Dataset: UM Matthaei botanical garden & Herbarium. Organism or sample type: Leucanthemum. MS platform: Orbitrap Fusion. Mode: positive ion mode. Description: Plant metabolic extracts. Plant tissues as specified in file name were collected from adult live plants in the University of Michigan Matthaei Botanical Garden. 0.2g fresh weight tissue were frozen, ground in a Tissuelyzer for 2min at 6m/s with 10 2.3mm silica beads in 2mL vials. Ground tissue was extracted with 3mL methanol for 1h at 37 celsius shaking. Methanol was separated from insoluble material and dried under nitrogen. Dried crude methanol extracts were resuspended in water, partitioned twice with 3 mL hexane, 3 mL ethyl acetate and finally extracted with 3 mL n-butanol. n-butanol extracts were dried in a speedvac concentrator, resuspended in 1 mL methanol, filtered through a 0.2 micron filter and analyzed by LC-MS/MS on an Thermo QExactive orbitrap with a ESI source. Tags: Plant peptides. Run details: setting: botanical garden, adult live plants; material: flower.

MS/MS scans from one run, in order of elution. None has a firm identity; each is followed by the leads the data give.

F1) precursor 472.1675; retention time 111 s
vs 50-100%: [472.167 [precursor]]
s 20-50%: [296.099 [C10H18NO9+ loss of C7H12O5]]
m 5-20%: [152.056 [C4H10NO5+]; 440.140 [C16H26NO13+ loss of CH4O]]
w 0-5%: [112.051; 328.125 [C11H22NO10+ loss of C6H8O4]; 422.131 [C16H24NO12+ loss of CH6O2]; 454.157 [C17H28NO13+ loss of H2O]]
ID: Ion formula probably C17H30NO14+. This ion alone may not settle the call. (p = 0.60)

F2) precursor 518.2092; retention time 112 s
vs 50-100%: [518.209 [precursor]]
m 5-20%: [152.057 [C4H10NO5+]; 296.098 [C10H18NO9+]; 328.125 [C11H22NO10+ loss of C8H14O5]; 342.141 [C12H24NO10+ loss of C7H12O5]; 454.155 [C17H28NO13+ loss of C2H8O2]; 486.185 [C18H32NO14+ loss of CH4O]]
w 0-5%: [132.066; 334.920; 422.132 [C16H24NO12+ loss of C3H12O3]]
ID: Composition C19H36NO15+; not identified further. Likely class: Organooxygen compounds. A better scan would help confirm this. (p = 0.97)

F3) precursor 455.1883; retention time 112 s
vs 50-100%: [112.051 [C4H6N3O+]]
m 5-20%: [228.098 [C9H14N3O4+]; 334.899; 334.933; 423.136]
ID: Composition C18H27N6O8+; not identified further. A better scan would help confirm this. (p = 0.96).
Possible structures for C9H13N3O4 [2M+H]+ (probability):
- Deoxycytidine, N=c1ccn(C2CC(O)C(CO)O2)c(O)n1, p=0.30
- O=c1nccc(NC2CC(O)C(CO)O2)[nH]1, p=0.04
- none of these, p=0.66

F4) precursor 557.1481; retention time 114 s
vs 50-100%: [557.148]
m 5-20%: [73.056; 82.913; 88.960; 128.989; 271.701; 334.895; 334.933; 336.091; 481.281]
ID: Ion formula probably C22H30NaO15+. This ion alone may not settle the call.

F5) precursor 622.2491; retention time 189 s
vs 50-100%: [264.122 [C14H18NO4+]]
s 20-50%: [622.249 [precursor]]
m 5-20%: [161.060 [C10H9O2+]; 334.899; 460.195]
ID: Ion formula probably C30H40NO13+. (p = 0.68)

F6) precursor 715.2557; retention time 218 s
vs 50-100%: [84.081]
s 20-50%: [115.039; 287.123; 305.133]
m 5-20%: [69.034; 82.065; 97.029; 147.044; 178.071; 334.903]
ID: By mass alone: 115.039 C5H7O3+, 84.081 C5H10N+, 82.065 C5H8N+. Possible markers: 84.081 (lysine or pipecolate immonium).

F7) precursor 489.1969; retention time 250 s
vs 50-100%: [85.029 [C4H5O2+]; 127.039 [C6H7O3+]; 241.143 [C13H21O4+]]
s 20-50%: [105.018 [C3H5O4+]; 109.029 [C6H5O2+]; 145.049 [C6H9O4+]; 159.029 [C6H7O5+]; 197.117 [C11H17O3+]; 223.133 [C13H19O3+]; 231.050 [C9H11O7+]]
ID: Ion formula probably C22H33O12+. (p = 0.86)

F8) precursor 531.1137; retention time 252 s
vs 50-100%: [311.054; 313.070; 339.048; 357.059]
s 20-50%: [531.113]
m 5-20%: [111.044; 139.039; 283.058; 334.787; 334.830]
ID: Formula candidates: C25H23O13+ (75% of fragment height). If right, neutral C25H22O13, [M+H]+. Under C25H23O13+: main product ions: 357.059 C18H13O8+, 339.048 C18H11O7+, 313.070 C17H13O6+, 311.054 C17H11O6+, 139.039 C7H7O3+, 111.044 C6H7O2+.

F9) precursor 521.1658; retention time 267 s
vs 50-100%: [359.112 [C19H19O7+ loss of C6H10O5]]
s 20-50%: [265.086 [C17H13O3+]; 297.111 [C18H17O4+]; 323.091 [C19H15O5+ loss of C6H14O7]]
m 5-20%: [85.029 [C4H5O2+]; 97.029 [C5H5O2+]; 237.091 [C16H13O2+]; 291.065; 311.092 [C18H15O5+]; 341.102 [C19H17O6+ loss of C6H12O6]]
ID: Likely formula C25H28O12 ([M+H]+, ion C25H29O12+). (p = 0.86)

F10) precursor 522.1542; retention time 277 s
vs 50-100%: [215.070 [C13H11O3+]]
s 20-50%: [171.044 [C11H7O2+]]
m 5-20%: [143.049 [C10H7O+]; 197.059 [C13H9O2+]]
w 0-5%: [173.059 [C11H9O2+]]
ID: Ion formula probably C22H29NNaO12+. A better scan would help confirm this. (p = 0.62).
Possible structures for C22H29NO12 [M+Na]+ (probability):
- COn1cc(CC2(O)C(=O)OC(C(CO)OC3OC(CO)C(O)C(O)C3O)C2O)c2ccccc21, p=0.24
- none of these, p=0.76

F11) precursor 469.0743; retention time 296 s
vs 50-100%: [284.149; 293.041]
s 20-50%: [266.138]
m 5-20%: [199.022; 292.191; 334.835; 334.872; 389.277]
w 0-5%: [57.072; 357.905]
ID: Likely formula C21H18O11 ([M+Na]+, ion C21H18NaO11+). Some main peaks are unassigned, so the spectrum may be mixed.

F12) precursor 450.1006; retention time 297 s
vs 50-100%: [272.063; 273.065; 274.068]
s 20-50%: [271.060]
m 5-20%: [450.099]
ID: Precursor loses C6H8O6 to 274.068. Formula candidates: C18H21NNaO11+ (89% of fragment height). If right, neutral C18H21NO11, [M+Na]+. Under C18H21NNaO11+: assigned ions: 274.068 C12H13NNaO5+, 272.063 C7H14NO10+.

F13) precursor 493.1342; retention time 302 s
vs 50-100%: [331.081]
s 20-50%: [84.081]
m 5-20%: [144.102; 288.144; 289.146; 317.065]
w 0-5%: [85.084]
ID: Precursor loses C6H10O5 to 331.081. By mass alone: 84.081 C5H10N+. Possible markers: 84.081 (lysine or pipecolate immonium).

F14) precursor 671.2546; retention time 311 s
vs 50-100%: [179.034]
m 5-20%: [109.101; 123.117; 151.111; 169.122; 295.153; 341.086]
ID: Formula candidates: C31H43O16+ (92% of fragment height). If right, neutral C31H42O16, [M+H]+. Under C31H43O16+: fragments: 341.086 C15H17O9+, 295.153 C16H23O5+, 179.034 C9H7O4+, 169.122 C10H17O2+, 151.111 C10H15O+, 123.117 C9H15+, 109.101 C8H13+.

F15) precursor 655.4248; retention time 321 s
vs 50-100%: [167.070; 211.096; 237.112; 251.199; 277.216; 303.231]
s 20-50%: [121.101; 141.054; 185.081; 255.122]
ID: By mass alone: 121.101 C9H13+. Formula candidates: C39H59O8+ (100% of fragment height).

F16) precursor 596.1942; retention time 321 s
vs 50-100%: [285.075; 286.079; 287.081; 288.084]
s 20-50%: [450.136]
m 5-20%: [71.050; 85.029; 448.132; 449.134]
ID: Precursor loses C6H10O4 to 450.136. By mass alone: 85.029 C4H5O2+.

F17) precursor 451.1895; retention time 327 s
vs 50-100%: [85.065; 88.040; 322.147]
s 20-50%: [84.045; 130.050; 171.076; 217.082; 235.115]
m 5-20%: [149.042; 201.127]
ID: Precursor loses C5H7NO3 to 322.147. By mass alone: 130.050 C5H8NO3+, 88.040 C3H6NO2+, 84.045 C4H6NO+. Possible markers: 84.045 (glutamate or glutamine fragment). Formula candidates: C22H31N2O6S+ (97% of fragment height).

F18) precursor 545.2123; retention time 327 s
vs 50-100%: [509.235 [C24H38NaO10+ loss of HCl]]
s 20-50%: [347.182 [C18H28NaO5+ loss of C6H11ClO5]; 545.211 [precursor]]
m 5-20%: [285.182 [C17H26NaO2+]; 385.146 [C16H26NaO9+ loss of C8H13ClO]]
ID: Ion formula probably C24H39ClNaO10+. (p = 0.68)

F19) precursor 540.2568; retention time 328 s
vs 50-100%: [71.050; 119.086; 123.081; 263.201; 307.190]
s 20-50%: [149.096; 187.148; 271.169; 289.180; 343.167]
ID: By mass alone: 119.086 C9H11+. Formula candidates: C23H43NO11P+ (100% of fragment height).

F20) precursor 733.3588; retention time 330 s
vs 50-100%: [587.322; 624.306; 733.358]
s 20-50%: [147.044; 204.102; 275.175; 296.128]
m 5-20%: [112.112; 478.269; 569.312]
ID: By mass alone: 112.112 C7H14N+.

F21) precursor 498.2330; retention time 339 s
vs 50-100%: [97.065 [C6H9O+]; 141.091 [C8H13O2+]; 187.112 [C13H15O+]]
s 20-50%: [71.050 [C4H7O+]; 131.085 [C10H11+]; 145.064 [C10H9O+]]
m 5-20%: [81.034 [C5H5O+]; 117.070 [C9H9+]; 123.081 [C8H11O+]; 372.148]
ID: Ion formula probably C24H36NO10+. (p = 0.57)

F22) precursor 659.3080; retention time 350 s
vs 50-100%: [174.091 [C11H12NO+]; 202.086 [C12H12NO2+]]
m 5-20%: [105.033 [C7H5O+]; 189.771; 379.232; 394.346]
ID: Ion formula probably C36H43N4O8+. (p = 0.61)

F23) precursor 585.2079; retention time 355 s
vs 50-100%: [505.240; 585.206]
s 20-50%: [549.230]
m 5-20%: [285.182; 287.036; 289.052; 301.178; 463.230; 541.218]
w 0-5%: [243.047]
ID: Precursor loses HCl to 549.230, CO2 to 541.218.

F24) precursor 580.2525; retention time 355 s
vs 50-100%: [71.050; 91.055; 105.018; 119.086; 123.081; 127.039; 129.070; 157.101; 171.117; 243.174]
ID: By mass alone: 171.117 C13H15+, 157.101 C12H13+, 129.070 C10H9+, 119.086 C9H11+, 105.018 C3H5O4+, 91.055 C7H7+, 71.050 C4H7O+. Possible markers: 91.055 (benzyl or tropylium). Formula candidates: C25H43NO12P+ (100% of fragment height).

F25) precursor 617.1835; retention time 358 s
vs 50-100%: [389.105 [C14H22NaO11+]; 433.094 [C15H22NaO13+ loss of C13H12O]; 617.182 [precursor]]
s 20-50%: [371.094 [C14H20NaO10+]; 387.089 [C14H20NaO11+]; 573.193 [C27H34NaO12+ loss of CO2]]
m 5-20%: [185.041 [C6H10NaO5+]; 325.089 [C13H18NaO8+]; 327.104; 431.077 [C15H20NaO13+ loss of C13H14O]]
ID: Likely formula C28H34O14 ([M+Na]+, ion C28H34NaO14+). (p = 0.71)

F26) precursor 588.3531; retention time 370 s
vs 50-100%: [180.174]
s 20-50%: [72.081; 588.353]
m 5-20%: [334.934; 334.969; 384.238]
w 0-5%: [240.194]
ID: By mass alone: 72.081 C4H10N+. Formula candidates: C33H50NO8+ (76% of fragment height); C26H55NO11P+ (81% of fragment height).

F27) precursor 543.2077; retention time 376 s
vs 50-100%: [85.029 [C4H5O2+]; 127.039 [C6H7O3+]]
s 20-50%: [109.029 [C6H5O2+]; 175.111 [C12H15O+]; 231.050 [C9H11O7+]; 381.154 [C19H25O8+ loss of C6H10O5]]
m 5-20%: [103.039 [C4H7O3+]; 151.112 [C10H15O+]; 193.122 [C12H17O2+]; 543.206 [precursor]]
ID: Likely formula C25H34O13 ([M+H]+, ion C25H35O13+). (p = 0.88)

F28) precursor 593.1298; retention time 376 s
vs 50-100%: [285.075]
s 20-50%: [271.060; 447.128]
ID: Formula candidates: C30H25O13+ (100% of fragment height).

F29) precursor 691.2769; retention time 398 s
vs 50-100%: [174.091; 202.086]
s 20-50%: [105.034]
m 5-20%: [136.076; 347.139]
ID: Ion formula probably C33H46NaO14+. The selected precursor is its M+2 isotope peak.

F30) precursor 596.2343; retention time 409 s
vs 50-100%: [85.029 [C4H5O2+]; 127.039 [C6H7O3+]; 375.091 [C15H19O11+]]
s 20-50%: [109.028 [C6H5O2+]; 187.060 [C8H11O5+]; 231.050 [C9H11O7+]; 291.071 [C11H15O9+]]
m 5-20%: [103.039 [C4H7O3+]; 145.050 [C6H9O4+]; 213.039 [C9H9O6+]]
ID: Likely formula C28H34O13 ([M+NH4]+, ion C28H38NO13+). (p = 0.84)

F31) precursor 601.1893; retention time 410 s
vs 50-100%: [557.198 [C27H34NaO11+ loss of CO2]]
s 20-50%: [495.198 [C26H32NaO8+ loss of C2H2O5]; 601.186 [precursor]]
m 5-20%: [185.043 [C6H10NaO5+]; 316.330; 328.325; 395.147; 413.157; 515.191; 539.187 [C27H32NaO10+ loss of CH2O3]]
ID: Ion formula probably C28H34NaO13+. (p = 0.87)

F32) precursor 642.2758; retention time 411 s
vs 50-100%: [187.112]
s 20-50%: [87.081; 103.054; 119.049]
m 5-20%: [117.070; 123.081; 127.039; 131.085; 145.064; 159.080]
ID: By mass alone: 131.085 C10H11+, 117.070 C9H9+, 103.054 C8H7+. Formula candidates: C30H44NO14+ (97% of fragment height).

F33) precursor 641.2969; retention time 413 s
vs 50-100%: [174.091 [C11H12NO+]; 202.086 [C12H12NO2+]]
s 20-50%: [105.034 [C7H5O+]]
m 5-20%: [347.138]
ID: Likely formula C36H40N4O7 ([M+H]+, ion C36H41N4O7+). (p = 0.83)
